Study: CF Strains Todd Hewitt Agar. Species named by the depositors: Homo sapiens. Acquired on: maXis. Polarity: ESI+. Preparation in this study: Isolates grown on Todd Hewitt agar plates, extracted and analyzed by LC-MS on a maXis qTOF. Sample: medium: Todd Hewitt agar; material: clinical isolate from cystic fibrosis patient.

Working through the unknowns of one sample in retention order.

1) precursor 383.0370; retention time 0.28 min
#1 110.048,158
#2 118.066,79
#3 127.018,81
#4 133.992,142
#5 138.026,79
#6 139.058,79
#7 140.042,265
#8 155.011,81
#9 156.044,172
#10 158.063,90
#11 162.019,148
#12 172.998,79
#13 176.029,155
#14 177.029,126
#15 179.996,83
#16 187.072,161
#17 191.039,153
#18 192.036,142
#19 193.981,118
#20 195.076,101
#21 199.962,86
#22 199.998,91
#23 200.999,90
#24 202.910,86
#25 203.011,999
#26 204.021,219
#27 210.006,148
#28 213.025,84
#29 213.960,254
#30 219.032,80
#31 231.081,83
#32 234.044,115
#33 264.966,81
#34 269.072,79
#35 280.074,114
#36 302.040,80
Formula candidates: C15H15N2O6S2+, score 0.23.

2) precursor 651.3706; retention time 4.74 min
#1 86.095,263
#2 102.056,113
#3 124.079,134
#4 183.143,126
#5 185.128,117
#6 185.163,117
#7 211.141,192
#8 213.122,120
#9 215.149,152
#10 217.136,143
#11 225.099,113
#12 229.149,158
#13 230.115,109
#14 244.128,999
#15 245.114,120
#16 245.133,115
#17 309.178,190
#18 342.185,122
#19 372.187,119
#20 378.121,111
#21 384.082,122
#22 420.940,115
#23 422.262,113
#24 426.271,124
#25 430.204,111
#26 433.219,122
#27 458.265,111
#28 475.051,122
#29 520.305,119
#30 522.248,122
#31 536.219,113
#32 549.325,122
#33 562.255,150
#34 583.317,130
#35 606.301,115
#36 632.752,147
By mass alone: 102.056 C4H8NO2+, 86.095 C5H12N+. Commonly read as 86.095 (leucine or isoleucine immonium), though other structures fit.

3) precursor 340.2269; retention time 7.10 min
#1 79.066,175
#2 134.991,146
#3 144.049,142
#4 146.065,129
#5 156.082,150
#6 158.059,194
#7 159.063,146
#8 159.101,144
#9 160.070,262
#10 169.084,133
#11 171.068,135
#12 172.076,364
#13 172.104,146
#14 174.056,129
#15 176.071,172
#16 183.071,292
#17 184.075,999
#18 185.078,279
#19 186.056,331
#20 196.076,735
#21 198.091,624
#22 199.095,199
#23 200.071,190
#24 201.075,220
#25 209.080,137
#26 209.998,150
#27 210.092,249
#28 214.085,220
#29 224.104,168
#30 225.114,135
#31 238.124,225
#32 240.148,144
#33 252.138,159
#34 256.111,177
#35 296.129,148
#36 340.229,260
Formula candidates: C22H30NO2+, score 0.72. If right, neutral C22H29NO2, [M+H]+. If C22H30NO2+: peaks explained: 252.138 C17H18NO+, 214.085 C13H12NO2+, 210.092 C14H12NO+, 200.071 C12H10NO2+, 198.091 C13H12NO+, 196.076 C13H10NO+, 186.056 C11H8NO2+, 184.075 C12H10NO+, 176.071 C10H10NO2+, 172.076 C11H10NO+, 158.059 C10H8NO+.

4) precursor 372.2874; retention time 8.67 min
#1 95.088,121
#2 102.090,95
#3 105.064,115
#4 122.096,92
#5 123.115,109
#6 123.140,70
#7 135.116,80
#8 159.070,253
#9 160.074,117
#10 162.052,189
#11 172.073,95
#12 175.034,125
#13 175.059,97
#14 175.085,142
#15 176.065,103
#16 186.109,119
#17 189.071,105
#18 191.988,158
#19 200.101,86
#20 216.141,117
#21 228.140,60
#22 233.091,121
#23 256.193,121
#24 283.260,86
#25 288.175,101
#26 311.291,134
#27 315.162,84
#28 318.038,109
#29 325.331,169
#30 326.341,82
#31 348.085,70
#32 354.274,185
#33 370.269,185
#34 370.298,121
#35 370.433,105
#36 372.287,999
Neutral losses: H2O to 354.274. By mass alone: 122.096 C8H12N+.
